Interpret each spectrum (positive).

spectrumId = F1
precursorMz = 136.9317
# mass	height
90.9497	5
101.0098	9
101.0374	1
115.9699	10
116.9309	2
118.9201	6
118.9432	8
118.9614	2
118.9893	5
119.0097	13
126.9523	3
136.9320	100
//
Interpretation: Reads as inorganic or metal-containing ion. It comes off at 21.9 min.

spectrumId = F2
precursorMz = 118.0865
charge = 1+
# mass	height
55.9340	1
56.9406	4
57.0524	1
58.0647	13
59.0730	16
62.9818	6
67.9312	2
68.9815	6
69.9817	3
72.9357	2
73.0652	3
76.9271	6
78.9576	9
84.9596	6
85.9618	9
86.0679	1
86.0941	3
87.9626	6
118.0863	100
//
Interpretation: The ion is C5H12NO2+. It comes off at 21.3 min.

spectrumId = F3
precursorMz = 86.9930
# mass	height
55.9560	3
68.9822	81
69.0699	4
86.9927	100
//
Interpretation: Reads as inorganic or metal-containing ion. It comes off at 21.0 min.

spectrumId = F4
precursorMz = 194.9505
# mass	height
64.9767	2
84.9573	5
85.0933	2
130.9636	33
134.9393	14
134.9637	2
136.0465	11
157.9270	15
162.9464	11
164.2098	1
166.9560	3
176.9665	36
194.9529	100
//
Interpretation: Reads as inorganic or metal-containing ion. It comes off at 21.8 min.

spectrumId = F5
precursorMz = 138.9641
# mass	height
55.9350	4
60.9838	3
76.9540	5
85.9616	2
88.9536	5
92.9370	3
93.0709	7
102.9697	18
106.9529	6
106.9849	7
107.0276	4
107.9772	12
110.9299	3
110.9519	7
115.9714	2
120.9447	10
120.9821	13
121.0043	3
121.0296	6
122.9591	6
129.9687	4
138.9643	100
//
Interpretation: Reads as inorganic or metal-containing ion. It comes off at 21.2 min.

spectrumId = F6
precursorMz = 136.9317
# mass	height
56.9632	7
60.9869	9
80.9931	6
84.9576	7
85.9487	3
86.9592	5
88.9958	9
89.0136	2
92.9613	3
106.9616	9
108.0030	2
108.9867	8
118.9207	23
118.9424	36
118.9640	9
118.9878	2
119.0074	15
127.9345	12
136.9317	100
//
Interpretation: Reads as inorganic or metal-containing ion. It comes off at 21.3 min.

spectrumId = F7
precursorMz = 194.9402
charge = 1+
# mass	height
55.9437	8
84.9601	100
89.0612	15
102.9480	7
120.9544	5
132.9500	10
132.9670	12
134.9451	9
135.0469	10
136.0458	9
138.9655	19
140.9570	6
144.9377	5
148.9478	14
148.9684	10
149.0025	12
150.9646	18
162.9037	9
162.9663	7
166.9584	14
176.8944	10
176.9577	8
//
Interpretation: Reads as inorganic or metal-containing ion. A better scan would help confirm this. It comes off at 21.0 min.

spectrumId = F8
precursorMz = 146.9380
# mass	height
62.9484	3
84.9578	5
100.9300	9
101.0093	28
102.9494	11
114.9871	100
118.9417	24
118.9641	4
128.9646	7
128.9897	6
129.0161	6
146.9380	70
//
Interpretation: Reads as inorganic or metal-containing ion. It comes off at 21.3 min.

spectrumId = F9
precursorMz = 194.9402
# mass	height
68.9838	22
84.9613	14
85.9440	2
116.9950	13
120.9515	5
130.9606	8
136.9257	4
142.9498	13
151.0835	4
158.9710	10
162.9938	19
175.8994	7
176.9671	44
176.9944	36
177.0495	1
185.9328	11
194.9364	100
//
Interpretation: Reads as inorganic or metal-containing ion. It comes off at 21.6 min.

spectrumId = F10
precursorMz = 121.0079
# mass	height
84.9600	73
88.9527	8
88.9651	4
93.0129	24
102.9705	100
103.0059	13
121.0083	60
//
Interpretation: Reads as inorganic or metal-containing ion. It comes off at 20.8 min.

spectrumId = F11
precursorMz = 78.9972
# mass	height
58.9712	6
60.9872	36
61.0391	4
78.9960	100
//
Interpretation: Reads as inorganic or metal-containing ion. A better scan would help confirm this. It comes off at 21.5 min.

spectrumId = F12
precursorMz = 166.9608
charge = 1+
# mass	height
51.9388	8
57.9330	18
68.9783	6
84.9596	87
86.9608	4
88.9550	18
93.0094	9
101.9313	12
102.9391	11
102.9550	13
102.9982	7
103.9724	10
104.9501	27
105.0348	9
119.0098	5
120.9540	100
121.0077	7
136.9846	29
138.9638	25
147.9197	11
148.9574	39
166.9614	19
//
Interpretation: Reads as inorganic or metal-containing ion. It comes off at 21.3 min.

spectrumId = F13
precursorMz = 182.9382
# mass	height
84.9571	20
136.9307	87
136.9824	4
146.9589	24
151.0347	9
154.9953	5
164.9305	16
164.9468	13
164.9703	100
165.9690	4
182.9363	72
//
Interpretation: Reads as inorganic or metal-containing ion. It comes off at 21.5 min.

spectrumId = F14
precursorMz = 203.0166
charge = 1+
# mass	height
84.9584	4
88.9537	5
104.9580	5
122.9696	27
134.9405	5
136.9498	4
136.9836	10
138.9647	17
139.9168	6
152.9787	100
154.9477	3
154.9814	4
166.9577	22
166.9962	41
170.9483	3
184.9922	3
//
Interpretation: Reads as inorganic or metal-containing ion. It comes off at 21.2 min.

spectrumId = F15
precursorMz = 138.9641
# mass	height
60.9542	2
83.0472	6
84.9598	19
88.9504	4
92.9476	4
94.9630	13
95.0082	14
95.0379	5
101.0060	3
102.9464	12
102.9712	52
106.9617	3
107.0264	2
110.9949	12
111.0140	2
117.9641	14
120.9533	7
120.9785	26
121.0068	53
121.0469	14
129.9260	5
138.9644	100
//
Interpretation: Reads as inorganic or metal-containing ion. It comes off at 21.9 min.

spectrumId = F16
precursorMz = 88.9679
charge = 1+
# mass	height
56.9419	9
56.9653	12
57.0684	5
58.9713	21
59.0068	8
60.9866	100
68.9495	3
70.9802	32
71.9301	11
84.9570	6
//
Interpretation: Reads as inorganic or metal-containing ion. It comes off at 21.3 min.

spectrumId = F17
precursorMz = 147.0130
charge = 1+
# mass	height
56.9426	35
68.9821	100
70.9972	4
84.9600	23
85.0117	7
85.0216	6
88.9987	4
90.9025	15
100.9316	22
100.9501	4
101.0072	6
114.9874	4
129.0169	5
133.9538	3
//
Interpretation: Reads as inorganic or metal-containing ion. It comes off at 21.0 min.

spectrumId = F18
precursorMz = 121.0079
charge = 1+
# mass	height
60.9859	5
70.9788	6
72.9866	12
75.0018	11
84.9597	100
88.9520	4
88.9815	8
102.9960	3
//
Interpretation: Reads as inorganic or metal-containing ion. It comes off at 21.3 min.

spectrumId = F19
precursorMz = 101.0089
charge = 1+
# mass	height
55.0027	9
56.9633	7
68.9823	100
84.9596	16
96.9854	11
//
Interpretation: Reads as inorganic or metal-containing ion. It comes off at 21.4 min.

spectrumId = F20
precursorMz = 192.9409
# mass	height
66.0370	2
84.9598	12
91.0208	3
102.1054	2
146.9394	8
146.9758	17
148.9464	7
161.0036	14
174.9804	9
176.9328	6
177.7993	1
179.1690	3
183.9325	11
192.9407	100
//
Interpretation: Reads as inorganic or metal-containing ion. It comes off at 21.1 min.

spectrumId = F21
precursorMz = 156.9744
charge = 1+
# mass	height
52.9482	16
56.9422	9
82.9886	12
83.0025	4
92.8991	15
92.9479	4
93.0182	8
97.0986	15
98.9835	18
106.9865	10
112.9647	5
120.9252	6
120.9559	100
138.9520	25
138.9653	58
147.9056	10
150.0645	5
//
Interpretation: Reads as inorganic or metal-containing ion. It comes off at 20.9 min.

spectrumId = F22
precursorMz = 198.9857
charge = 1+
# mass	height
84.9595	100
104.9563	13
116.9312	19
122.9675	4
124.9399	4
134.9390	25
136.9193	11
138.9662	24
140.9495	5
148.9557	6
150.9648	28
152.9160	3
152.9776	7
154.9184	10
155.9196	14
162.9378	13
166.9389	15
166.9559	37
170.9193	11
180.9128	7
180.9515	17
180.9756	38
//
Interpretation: Reads as inorganic or metal-containing ion. It comes off at 21.4 min.

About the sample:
Organism or sample type: Mus musculus
Instrument: 6545 Q-TOF LC/MS
Preparation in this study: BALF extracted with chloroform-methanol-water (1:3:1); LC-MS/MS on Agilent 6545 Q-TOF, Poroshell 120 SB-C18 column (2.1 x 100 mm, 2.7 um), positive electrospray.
Sample: material: bronchoalveolar lavage fluid; treatment: sham; extract: chloroform-methanol-water (1:3:1); latitude and longitude as deposited: 40.00 N, 83.02 W; health: ARDS (acute respiratory distress syndrome)
Dataset: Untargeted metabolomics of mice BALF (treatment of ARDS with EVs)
